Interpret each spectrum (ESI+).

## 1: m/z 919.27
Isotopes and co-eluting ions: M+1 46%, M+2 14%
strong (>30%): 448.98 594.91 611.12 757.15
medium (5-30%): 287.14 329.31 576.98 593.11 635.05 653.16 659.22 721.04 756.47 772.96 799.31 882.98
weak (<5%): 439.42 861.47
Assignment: Tentative composition C39H51O25+. This scan alone may not settle the call. Retention time: 15.9 min. CE 35.
Chance of each structure for C39H50O25 [M+H]+: CC1OC(OCC2OC(Oc3c(-c4ccc(O)cc4)oc4cc(OC5OC(CO)C(O)C(O)C5O)cc(O)c4c3=O)C(O)C(OC3OC(CO)C(O)C(O)C3O)C2O)C(O)C(O)C1O 13% | CC1OC(OCC2OC(OC3C(Oc4c(-c5ccc(O)c(O)c5)oc5cc(OC6OC(C)C(O)C(O)C6O)cc(O)c5c4=O)OC(CO)C(O)C3O)C(O)C(O)C2O)C(O)C(O)C1O 5% | CC1OC(OCC2OC(Oc3c(-c4ccc(O)cc4)oc4cc(OC5OC(CO)C(O)C(O)C5O)cc(O)c4c3=O)C(O)C(O)C2OC2OC(CO)C(O)C(O)C2O)C(O)C(O)C1O 3% | not listed 79%

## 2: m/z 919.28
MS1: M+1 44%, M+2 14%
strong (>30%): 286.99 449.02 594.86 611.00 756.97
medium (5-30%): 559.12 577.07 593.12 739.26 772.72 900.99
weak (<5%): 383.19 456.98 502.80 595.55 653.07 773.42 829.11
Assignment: Tentative composition C39H51O25+. This scan alone may not settle the call. Retention time: 15.9 min. CE 35.
Chance of each structure for C39H50O25 [M+H]+: CC1OC(OCC2OC(Oc3c(-c4ccc(O)cc4)oc4cc(OC5OC(CO)C(O)C(O)C5O)cc(O)c4c3=O)C(O)C(OC3OC(CO)C(O)C(O)C3O)C2O)C(O)C(O)C1O 13% | CC1OC(OCC2OC(OC3C(Oc4c(-c5ccc(O)c(O)c5)oc5cc(OC6OC(C)C(O)C(O)C6O)cc(O)c5c4=O)OC(CO)C(O)C3O)C(O)C(O)C2O)C(O)C(O)C1O 5% | CC1OC(OCC2OC(Oc3c(-c4ccc(O)cc4)oc4cc(OC5OC(CO)C(O)C(O)C5O)cc(O)c4c3=O)C(O)C(O)C2OC2OC(CO)C(O)C(O)C2O)C(O)C(O)C1O 3% | not listed 79%

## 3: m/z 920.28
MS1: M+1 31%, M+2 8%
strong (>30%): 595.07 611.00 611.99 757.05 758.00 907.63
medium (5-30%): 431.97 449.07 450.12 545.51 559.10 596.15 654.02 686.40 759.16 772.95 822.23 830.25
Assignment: Tentative composition C39H51O25+. What was isolated is the M+1 isotope of that ion. Retention time: 15.9 min. CE 35.

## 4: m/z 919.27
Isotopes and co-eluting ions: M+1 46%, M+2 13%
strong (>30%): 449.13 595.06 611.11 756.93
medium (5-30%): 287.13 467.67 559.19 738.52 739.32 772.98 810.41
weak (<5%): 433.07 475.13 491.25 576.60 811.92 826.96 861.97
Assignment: Tentative composition C39H51O25+. This scan alone may not settle the call. Retention time: 15.9 min. CE 35.
Chance of each structure for C39H50O25 [M+H]+: CC1OC(OCC2OC(Oc3c(-c4ccc(O)cc4)oc4cc(OC5OC(CO)C(O)C(O)C5O)cc(O)c4c3=O)C(O)C(OC3OC(CO)C(O)C(O)C3O)C2O)C(O)C(O)C1O 13% | CC1OC(OCC2OC(OC3C(Oc4c(-c5ccc(O)c(O)c5)oc5cc(OC6OC(C)C(O)C(O)C6O)cc(O)c5c4=O)OC(CO)C(O)C3O)C(O)C(O)C2O)C(O)C(O)C1O 5% | CC1OC(OCC2OC(Oc3c(-c4ccc(O)cc4)oc4cc(OC5OC(CO)C(O)C(O)C5O)cc(O)c4c3=O)C(O)C(O)C2OC2OC(CO)C(O)C(O)C2O)C(O)C(O)C1O 3% | not listed 79%

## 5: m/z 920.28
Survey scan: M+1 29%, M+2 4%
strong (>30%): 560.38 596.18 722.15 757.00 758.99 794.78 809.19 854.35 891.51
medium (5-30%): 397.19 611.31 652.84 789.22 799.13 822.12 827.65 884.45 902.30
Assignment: Tentative composition C39H51O25+. What was isolated is the M+1 isotope of that ion. Retention time: 15.9 min. CE 35.

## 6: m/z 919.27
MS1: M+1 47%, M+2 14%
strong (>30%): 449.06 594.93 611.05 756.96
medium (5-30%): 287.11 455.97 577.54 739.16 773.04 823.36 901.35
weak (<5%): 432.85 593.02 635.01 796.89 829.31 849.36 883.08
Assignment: Tentative composition C39H51O25+. This scan alone may not settle the call. Retention time: 16.0 min. CE 35.
Chance of each structure for C39H50O25 [M+H]+: CC1OC(OCC2OC(Oc3c(-c4ccc(O)cc4)oc4cc(OC5OC(CO)C(O)C(O)C5O)cc(O)c4c3=O)C(O)C(OC3OC(CO)C(O)C(O)C3O)C2O)C(O)C(O)C1O 13% | CC1OC(OCC2OC(OC3C(Oc4c(-c5ccc(O)c(O)c5)oc5cc(OC6OC(C)C(O)C(O)C6O)cc(O)c5c4=O)OC(CO)C(O)C3O)C(O)C(O)C2O)C(O)C(O)C1O 5% | CC1OC(OCC2OC(Oc3c(-c4ccc(O)cc4)oc4cc(OC5OC(CO)C(O)C(O)C5O)cc(O)c4c3=O)C(O)C(O)C2OC2OC(CO)C(O)C(O)C2O)C(O)C(O)C1O 3% | not listed 79%

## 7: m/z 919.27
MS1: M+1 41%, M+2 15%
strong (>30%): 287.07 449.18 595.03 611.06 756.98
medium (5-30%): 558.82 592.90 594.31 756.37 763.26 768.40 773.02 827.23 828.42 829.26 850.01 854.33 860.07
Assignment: Tentative composition C39H51O25+. This scan alone may not settle the call. Retention time: 16.0 min. CE 35.

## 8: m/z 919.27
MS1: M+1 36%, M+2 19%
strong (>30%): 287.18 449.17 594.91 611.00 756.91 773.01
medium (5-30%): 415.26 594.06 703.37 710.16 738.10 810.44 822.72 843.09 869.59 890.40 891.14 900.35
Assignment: Tentative composition C39H51O25+. This scan alone may not settle the call. Retention time: 16.0 min. CE 35.

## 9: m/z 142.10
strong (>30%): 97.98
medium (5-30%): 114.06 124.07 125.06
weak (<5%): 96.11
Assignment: Tentative composition C6H12N3O+. This scan alone may not settle the call. Retention time: 16.1 min. CE 35.

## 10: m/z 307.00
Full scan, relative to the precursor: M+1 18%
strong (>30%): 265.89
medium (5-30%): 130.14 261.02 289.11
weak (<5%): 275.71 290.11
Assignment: Reads as inorganic or metal-containing ion. This scan alone may not settle the call. Retention time: 16.1 min. CE 35.

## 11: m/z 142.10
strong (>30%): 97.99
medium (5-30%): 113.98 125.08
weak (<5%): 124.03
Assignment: Tentative composition C6H12N3O+. This scan alone may not settle the call. Retention time: 16.1 min. CE 35.

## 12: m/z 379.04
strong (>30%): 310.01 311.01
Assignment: Reads as inorganic or metal-containing ion. This scan alone may not settle the call. Retention time: 16.1 min. CE 35.

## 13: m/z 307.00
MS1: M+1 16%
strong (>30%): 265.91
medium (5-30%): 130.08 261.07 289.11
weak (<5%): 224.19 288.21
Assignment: Reads as inorganic or metal-containing ion. This scan alone may not settle the call. Retention time: 16.1 min. CE 35.

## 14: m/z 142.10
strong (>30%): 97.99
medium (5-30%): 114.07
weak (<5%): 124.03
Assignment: Tentative composition C6H12N3O+. This scan alone may not settle the call. Retention time: 16.2 min. CE 35.

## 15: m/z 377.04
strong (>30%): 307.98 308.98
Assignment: Reads as inorganic or metal-containing ion. This scan alone may not settle the call. Retention time: 16.2 min. CE 35.

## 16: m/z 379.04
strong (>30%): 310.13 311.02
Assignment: Reads as inorganic or metal-containing ion. This scan alone may not settle the call. Retention time: 16.2 min. CE 35.

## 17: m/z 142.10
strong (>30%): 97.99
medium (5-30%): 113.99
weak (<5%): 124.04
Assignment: Tentative composition C6H12N3O+. This scan alone may not settle the call. Retention time: 16.2 min. CE 35.

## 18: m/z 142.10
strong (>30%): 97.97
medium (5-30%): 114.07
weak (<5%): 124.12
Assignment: Tentative composition C6H12N3O+. This scan alone may not settle the call. Retention time: 16.2 min. CE 35.

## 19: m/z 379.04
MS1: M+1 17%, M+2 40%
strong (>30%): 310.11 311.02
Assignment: Reads as inorganic or metal-containing ion. This scan alone may not settle the call. Retention time: 16.2 min. CE 35.

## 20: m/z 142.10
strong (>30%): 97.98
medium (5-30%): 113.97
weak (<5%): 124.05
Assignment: The ion is C6H12N3O+. This scan alone may not settle the call. Retention time: 16.2 min. CE 35.

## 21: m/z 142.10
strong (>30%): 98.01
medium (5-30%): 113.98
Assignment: The ion is C6H12N3O+. This scan alone may not settle the call. Retention time: 16.3 min. CE 35.

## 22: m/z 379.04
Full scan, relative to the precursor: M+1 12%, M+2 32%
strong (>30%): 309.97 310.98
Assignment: Reads as inorganic or metal-containing ion. Retention time: 16.3 min. CE 35.

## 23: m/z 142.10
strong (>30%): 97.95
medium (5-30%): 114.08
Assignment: The ion is C6H12N3O+. This scan alone may not settle the call. Retention time: 16.3 min. CE 35.

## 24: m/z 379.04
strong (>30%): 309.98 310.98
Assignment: Reads as inorganic or metal-containing ion. This scan alone may not settle the call. Retention time: 16.3 min. CE 35.

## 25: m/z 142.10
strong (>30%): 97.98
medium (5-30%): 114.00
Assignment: Tentative composition C6H12N3O+. This scan alone may not settle the call. Retention time: 16.3 min. CE 35.

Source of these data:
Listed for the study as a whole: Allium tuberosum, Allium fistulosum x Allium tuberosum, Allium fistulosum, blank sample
Acquired on: LTQ-FT (Thermo Fisher Scientific)
This injection: organism: Allium fistulosum x Allium tuberosum; cultivar: Nakamidori; tissue: leaf
Project: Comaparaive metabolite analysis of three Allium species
